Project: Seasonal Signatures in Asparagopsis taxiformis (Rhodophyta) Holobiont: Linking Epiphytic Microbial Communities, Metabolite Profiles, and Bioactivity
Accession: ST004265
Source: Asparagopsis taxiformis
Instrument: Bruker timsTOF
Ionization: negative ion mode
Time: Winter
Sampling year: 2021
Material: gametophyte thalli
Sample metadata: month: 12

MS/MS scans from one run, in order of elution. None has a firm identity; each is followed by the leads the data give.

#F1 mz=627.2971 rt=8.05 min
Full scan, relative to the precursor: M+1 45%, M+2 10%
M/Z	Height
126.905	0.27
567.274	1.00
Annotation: Best ion formula, uncertain: C38H43O8-. Estimated probability 0.84.
Peak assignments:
567.274: C36H39O6- (C2H4O2 lost)

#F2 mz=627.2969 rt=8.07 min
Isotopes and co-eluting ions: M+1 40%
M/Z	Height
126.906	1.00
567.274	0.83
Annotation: Best ion formula, uncertain: C38H43O8-. Much of the strong signal is not assigned to this ion.

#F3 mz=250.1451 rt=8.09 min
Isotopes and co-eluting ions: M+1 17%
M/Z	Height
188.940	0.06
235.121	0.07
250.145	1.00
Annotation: Best ion formula, uncertain: C14H20NO3-. Estimated probability 0.83.
Peak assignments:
235.121: C13H17NO3-•
250.145: C14H20NO3- (precursor)
